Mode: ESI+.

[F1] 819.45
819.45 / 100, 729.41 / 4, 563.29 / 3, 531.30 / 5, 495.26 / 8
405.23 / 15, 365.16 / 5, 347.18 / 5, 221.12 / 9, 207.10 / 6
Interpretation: C42H68NaO14+; most likely C42H68O14 as [M+Na]+. No structure assigned. (p = 0.73). tR 263 s.

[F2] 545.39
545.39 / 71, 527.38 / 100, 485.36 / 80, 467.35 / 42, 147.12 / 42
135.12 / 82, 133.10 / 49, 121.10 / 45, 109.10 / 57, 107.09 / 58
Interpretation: Tentative composition C33H53O6+. (p = 0.89). tR 187 s.
Structure candidates for C33H52O6 [M+H]+, most likely first: CC1(C(=O)OCC(O)CO)CCC2(C)CCC3(C)C(=CC(=O)C4C5(C)CCC(O)C(C)(C)C5CCC43C)C2C1 (0.07); C=C(C)C1CCC2(C(=O)OC)CCC3(C)C(CCC4C(C)(CC(=O)OC)C(C(C)(C)C(=O)OC)CCC43C)C12 (0.03); none of these (0.90)

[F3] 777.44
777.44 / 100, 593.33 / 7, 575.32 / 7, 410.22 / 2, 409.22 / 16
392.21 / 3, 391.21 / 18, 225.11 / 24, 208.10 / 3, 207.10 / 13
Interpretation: Tentative composition C40H66NaO13+. (p = 0.57). tR 249 s.

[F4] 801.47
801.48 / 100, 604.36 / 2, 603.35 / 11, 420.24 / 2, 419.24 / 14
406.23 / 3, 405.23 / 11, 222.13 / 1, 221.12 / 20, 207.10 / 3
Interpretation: Likely Trinactin, CCC1CC2CCC(O2)C(C)C(=O)OC(CC)CC2CCC(O2)C(C)C(=O)OC(CC)CC2CCC(O2)C(C)C(=O)OC(C)CC2CCC(O2)C(C)C(=O)O1 or a close isomer (C43H70O12, [M+Na]+). (p = 0.87). tR 334 s.
Structure candidates for C43H70O12 [M+Na]+, most likely first: Trinactin, CCC1CC2CCC(O2)C(C)C(=O)OC(CC)CC2CCC(O2)C(C)C(=O)OC(CC)CC2CCC(O2)C(C)C(=O)OC(C)CC2CCC(O2)C(C)C(=O)O1 (0.30); CCC1CC2CCC(O2)C(C)C(=O)OC(C)CC2CCC(O2)C(C)C(=O)OC(C(C)C)CC2CCC(O2)C(C)C(=O)OC(C)CC2CCC(O2)C(C)C(=O)O1 (0.25); CCC1CC2CCC(O2)C(C)C(=O)OC(C)CC2CCC(O2)C(C)C(=O)OC(C)CC2CCC(O2)C(C)C(=O)OC(C(C)C)CC2CCC(O2)C(C)C(=O)O1 (in silico) (0.09); none of these (0.36)

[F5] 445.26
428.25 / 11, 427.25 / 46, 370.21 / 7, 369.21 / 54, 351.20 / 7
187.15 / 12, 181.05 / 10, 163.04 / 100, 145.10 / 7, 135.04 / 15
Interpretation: Tentative composition C26H37O6+. This spectrum alone may not be enough to confirm it. (p = 0.58). tR 225 s.

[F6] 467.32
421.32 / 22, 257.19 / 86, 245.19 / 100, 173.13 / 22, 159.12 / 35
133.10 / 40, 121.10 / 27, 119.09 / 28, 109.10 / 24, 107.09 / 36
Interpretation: C30H43O4+; most likely C30H42O4 as [M+H]+. No structure assigned. (p = 0.83). tR 252 s.

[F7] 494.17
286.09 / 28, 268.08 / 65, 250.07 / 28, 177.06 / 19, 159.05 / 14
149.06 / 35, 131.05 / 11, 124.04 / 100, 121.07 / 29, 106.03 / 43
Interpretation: Tentative composition C23H28NO11+. (p = 0.59). tR 140 s.

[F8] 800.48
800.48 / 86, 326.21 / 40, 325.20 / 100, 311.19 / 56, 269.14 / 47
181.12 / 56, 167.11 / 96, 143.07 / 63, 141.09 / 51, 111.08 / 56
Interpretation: Tentative composition C41H70NO14+. (p = 0.58). tR 259 s.

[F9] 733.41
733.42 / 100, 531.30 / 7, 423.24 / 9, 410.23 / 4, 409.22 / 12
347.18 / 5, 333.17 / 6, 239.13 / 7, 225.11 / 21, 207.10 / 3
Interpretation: C38H62NaO12+; most likely C38H62O12 as [M+Na]+. No structure assigned. (p = 0.89). tR 253 s.

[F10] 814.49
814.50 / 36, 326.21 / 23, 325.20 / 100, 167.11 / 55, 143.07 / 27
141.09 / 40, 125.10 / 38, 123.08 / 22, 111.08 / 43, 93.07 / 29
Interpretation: Tentative composition C42H72NO14+. (p = 0.57). tR 266 s.

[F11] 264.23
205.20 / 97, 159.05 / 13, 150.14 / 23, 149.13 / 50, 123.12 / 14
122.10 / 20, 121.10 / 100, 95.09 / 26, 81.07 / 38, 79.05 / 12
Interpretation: Tentative composition C17H30NO+. (p = 0.87). tR 237 s.

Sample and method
Acquired on: Maxis II HD Bruker q-TOF
Preparation in this study: Pooled natural product standards from 96-well plates; single LC method for both polarities; Maxis II HD Bruker q-TOF, positive ESI, data-dependent MS/MS.
Study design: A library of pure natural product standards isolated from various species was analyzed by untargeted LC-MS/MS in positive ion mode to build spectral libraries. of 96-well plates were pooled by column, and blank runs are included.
This injection: run type: standard
Study: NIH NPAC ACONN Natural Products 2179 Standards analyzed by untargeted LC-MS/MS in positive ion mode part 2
